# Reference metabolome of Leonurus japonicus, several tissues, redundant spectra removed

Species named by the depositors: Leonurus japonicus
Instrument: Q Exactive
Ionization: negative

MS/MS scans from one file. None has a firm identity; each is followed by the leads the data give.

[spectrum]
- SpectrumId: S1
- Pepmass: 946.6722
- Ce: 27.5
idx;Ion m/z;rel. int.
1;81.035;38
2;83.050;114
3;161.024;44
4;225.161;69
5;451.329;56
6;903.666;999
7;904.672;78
Neutral losses: HNCO to 903.666. Fragments with one fitting formula: 83.050 C5H7O-.

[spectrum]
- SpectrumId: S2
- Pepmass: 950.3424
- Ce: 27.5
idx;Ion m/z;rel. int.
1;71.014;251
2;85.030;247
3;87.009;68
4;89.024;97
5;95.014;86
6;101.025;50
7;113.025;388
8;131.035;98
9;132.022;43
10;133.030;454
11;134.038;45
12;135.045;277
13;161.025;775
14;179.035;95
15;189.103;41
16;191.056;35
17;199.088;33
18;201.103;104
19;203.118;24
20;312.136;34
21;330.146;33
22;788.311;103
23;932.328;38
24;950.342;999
Fragments with one fitting formula: 131.035 C5H7O4-, 113.025 C5H5O3-, 101.025 C4H5O3-, 95.014 C5H3O2-, 89.024 C3H5O3-, 87.009 C3H3O3-, 85.030 C4H5O2-, 71.014 C3H3O2-. Commonly read as 113.025 (hexuronic acid or hexose fragment), though other structures fit.

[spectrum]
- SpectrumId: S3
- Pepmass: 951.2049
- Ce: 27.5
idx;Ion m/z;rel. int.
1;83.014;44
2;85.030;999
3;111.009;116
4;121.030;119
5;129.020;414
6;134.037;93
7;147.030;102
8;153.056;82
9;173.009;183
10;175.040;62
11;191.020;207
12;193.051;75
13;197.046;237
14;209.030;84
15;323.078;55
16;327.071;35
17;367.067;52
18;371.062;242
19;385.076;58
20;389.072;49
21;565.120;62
Fragments with one fitting formula: 153.056 C8H9O3-, 147.030 C5H7O5-, 129.020 C5H5O4-, 111.009 C5H3O3-, 85.030 C4H5O2-.

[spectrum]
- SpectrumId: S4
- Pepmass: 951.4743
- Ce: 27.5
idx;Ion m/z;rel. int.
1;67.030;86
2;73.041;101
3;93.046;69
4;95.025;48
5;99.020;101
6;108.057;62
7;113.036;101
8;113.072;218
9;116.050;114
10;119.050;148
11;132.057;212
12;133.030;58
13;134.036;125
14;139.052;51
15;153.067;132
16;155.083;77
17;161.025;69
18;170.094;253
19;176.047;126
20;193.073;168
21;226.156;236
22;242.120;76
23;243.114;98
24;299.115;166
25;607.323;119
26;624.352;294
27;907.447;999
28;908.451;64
Fragments with one fitting formula: 170.094 C7H12N3O2-, 155.083 C7H11N2O2-, 153.067 C7H9N2O2-, 139.052 C6H7N2O2-, 132.057 C7H6N3-, 116.050 C8H6N-, 113.072 C5H9N2O-, 113.036 C4H5N2O2-, 108.057 C5H6N3-, 99.020 C3H3N2O2-, 93.046 C5H5N2-, 73.041 C2H5N2O-, 67.030 C3H3N2-.

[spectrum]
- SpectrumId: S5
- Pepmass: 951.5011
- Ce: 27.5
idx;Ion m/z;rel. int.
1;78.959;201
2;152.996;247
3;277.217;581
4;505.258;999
Tentatively CCCCCCCCC=CCCCCCCCC(=O)OC(COC(=O)CCCC=CCC=CCC=CCC=CCCCCCO)COP(=O)(O)OCC(O)COP(=O)(O)O or a related isomer (C44H78O14P2, [M+CH3COO]-).
Assigned peaks: 78.959 O3P- | 152.996 C3H6O5P- | 277.217 C18H29O2- | 505.258 C24H42O9P-

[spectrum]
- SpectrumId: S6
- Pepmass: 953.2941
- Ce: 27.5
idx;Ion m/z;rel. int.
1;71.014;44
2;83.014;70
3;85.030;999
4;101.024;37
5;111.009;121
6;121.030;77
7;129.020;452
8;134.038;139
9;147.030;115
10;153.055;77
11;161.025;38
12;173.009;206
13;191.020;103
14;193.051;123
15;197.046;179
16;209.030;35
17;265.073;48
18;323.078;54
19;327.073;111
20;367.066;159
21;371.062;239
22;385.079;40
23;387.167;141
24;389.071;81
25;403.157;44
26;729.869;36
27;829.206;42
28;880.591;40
Ion formula probably C43H53O24-.
Assigned peaks: 71.014 C3H3O2- | 83.014 C4H3O2- | 85.030 C4H5O2- | 111.009 C5H3O3- | 121.030 C7H5O2- | 129.020 C5H5O4- | 134.038 C8H6O2-• | 147.030 C5H7O5- | 153.055 C8H9O3- | 173.009 C6H5O6- | 191.020 C6H7O7- | 193.051 C10H9O4- | 197.046 C9H9O5- | 265.073 C13H13O6- | 323.078 C15H15O8- | 327.073 C14H15O9- | 371.062 C15H15O11- | 385.079 C16H17O11- | 387.167 C18H27O9- | 403.157 C25H23O5- | 829.206 C35H41O23- (C8H12O lost)

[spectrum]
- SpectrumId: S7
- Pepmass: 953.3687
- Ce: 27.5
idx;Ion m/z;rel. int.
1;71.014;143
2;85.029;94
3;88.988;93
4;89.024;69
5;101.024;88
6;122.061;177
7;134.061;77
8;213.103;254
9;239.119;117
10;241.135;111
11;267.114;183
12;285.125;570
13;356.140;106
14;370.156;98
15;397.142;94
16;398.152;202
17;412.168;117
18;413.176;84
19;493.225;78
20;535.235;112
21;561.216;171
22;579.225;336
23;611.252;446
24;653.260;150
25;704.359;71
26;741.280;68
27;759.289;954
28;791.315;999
Ion formula probably C47H61N4O13S2-.
Assigned peaks: 71.014 C3H3O2- | 85.029 C4H5O2- | 88.988 C2HO4- | 89.024 C3H5O3- | 101.024 C4H5O3- | 122.061 C7H8NO- | 134.061 C8H8NO- | 241.135 C15H17N2O- | 356.140 C22H18N3O2- | 398.152 C24H20N3O3-

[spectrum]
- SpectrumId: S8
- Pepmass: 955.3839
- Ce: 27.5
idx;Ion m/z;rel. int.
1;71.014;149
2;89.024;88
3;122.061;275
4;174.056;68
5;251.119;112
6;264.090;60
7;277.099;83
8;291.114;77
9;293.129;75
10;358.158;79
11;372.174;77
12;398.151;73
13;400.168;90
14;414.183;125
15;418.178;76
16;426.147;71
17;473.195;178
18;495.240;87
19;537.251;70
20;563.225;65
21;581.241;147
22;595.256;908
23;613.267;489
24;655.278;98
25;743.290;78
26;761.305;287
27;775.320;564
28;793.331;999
Neutral losses: C6H10O5 to 793.331, C6H12O6 to 775.320. Fragments with one fitting formula: 122.061 C7H8NO-, 89.024 C3H5O3-, 71.014 C3H3O2-.
